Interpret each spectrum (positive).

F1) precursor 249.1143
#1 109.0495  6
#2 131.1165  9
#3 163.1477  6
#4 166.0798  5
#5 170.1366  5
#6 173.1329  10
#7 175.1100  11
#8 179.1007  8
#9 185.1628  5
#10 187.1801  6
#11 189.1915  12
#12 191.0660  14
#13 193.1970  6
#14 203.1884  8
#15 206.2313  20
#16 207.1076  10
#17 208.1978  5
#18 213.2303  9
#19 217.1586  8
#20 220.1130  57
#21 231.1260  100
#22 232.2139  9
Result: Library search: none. No confident formula. Low-mass fragments fit 173.1329 C13H17+. Eluted at 7.2 min.

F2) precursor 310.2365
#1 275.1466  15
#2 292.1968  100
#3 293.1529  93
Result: Tentative composition C18H32NO3+. Another ion of the same compound would help confirm this. Some main peaks are unassigned, so the spectrum may be mixed. Eluted at 7.1 min.

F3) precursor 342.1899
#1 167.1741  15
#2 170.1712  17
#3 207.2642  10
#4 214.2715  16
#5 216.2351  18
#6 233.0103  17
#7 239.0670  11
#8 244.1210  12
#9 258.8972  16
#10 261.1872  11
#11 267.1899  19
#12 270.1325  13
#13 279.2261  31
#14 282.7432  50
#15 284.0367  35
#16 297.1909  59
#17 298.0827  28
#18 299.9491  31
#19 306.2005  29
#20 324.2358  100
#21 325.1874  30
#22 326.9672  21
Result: Tentative composition C17H28NO6+. This scan alone may not settle the call. Some main peaks are unassigned, so the spectrum may be mixed. Eluted at 7.1 min.

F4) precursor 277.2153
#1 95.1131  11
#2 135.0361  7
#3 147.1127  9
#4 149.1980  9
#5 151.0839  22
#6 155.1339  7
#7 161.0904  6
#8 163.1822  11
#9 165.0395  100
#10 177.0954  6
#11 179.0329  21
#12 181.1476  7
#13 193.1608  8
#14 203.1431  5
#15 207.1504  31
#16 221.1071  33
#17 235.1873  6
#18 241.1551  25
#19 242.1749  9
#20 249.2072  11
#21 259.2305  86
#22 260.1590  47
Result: The ion is C18H29O2+. This scan alone may not settle the call. Some main peaks are unassigned, so the spectrum may be mixed. Eluted at 7.0 min.

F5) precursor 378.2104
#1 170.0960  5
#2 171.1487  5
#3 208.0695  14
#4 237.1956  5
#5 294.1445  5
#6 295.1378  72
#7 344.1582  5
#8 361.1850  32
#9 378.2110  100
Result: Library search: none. No confident formula. Mass differences fit NH3 to 361.1850. Low-mass fragments fit 170.0960 C12H12N+. Eluted at 6.9 min.

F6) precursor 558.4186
#1 99.0803  4
#2 115.0752  15 C6H11O2+
#3 117.0908  100 C6H13O2+
#4 175.1324  38 C9H19O3+
#5 233.1744  12 C12H25O4+
Result: Tentatively PPG (9), CC(O)COC(C)COC(C)COC(C)COC(C)COC(C)COC(C)COC(C)COC(C)CO (C27H56O10, [M+NH4]+). Likely class: Organooxygen compounds. (p = 0.67). Eluted at 7.3 min.
Candidates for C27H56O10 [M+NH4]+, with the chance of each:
- PPG (9), CC(O)COC(C)COC(C)COC(C)COC(C)COC(C)COC(C)COC(C)COC(C)CO 0.67
- other 0.33

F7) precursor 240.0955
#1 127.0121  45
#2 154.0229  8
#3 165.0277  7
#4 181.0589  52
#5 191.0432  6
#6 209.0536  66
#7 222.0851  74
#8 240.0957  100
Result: Tentative composition C13H17ClNO+. What was isolated is the M+2 isotope of that ion. Eluted at 7.6 min.

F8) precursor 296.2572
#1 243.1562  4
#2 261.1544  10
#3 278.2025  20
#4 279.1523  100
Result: The ion is C18H34NO2+. This scan alone may not settle the call. Some main peaks are unassigned, so the spectrum may be mixed. Eluted at 7.4 min.

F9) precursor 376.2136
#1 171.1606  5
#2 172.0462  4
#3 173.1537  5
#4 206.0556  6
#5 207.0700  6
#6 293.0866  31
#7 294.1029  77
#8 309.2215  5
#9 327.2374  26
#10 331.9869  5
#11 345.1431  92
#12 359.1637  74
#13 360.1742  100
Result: Tentative composition C21H31ClN3O+. This scan alone may not settle the call. Some main peaks are unassigned, so the spectrum may be mixed. Eluted at 6.9 min.

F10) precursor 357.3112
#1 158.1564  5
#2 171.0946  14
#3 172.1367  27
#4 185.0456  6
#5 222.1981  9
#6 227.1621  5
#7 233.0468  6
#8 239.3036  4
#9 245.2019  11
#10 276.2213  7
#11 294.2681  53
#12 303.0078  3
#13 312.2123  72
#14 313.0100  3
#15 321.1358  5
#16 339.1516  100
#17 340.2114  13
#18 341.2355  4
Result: Tentative composition C20H41N2O3+. This scan alone may not settle the call. Some main peaks are unassigned, so the spectrum may be mixed. Eluted at 6.9 min.

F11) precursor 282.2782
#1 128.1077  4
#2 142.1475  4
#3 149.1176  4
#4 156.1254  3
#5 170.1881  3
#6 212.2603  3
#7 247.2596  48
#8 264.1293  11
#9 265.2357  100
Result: Tentative composition C18H36NO+. Some main peaks are unassigned, so the spectrum may be mixed. Eluted at 7.0 min.

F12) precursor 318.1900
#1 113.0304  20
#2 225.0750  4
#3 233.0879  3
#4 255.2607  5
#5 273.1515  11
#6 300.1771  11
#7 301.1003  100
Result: Tentative composition C15H28NO6+. This scan alone may not settle the call. Some main peaks are unassigned, so the spectrum may be mixed. Eluted at 7.2 min.

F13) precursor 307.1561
#1 138.1272  3
#2 194.0726  4 C11H13ClN+ (C6H11NO lost)
#3 206.0724  10 C12H13ClN+ (C5H11NO lost)
#4 224.0828  5 C12H15ClNO+ (C5H9N lost)
#5 260.1192  74 C16H19ClN+ (CH5NO lost)
#6 277.1460  80 C16H22ClN2+ (CH2O lost)
#7 289.1459  13 C17H22ClN2+ (H2O lost)
#8 290.2108  12
#9 307.1564  100 precursor
Result: Tentative composition C17H24ClN2O+. (p = 0.60). Eluted at 7.6 min.

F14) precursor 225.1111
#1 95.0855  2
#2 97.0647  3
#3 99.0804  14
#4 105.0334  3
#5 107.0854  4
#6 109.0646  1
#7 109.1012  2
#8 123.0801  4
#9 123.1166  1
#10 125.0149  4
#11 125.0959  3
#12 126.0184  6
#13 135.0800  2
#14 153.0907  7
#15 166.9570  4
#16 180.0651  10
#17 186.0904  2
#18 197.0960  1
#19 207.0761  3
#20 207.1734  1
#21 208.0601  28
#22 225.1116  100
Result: Tentative composition C12H17O4+. Eluted at 7.3 min.

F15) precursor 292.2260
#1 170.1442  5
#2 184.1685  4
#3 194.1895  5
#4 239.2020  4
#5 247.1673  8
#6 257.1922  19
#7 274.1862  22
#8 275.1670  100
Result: Tentative composition C18H30NO2+. Some main peaks are unassigned, so the spectrum may be mixed. Eluted at 7.5 min.

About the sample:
Source: Mus musculus
Mass spectrometer: LTQ Orbitrap Velos
Sample metadata: method: LC-MS/MS lipidomics, positive mode, C18 150 mm; time: 1 days; material: brain cortex; extract: MPLEx chloroform/methanol, lipid phase; strain: C57BL/6J; treatment: mock (PBS)
Study: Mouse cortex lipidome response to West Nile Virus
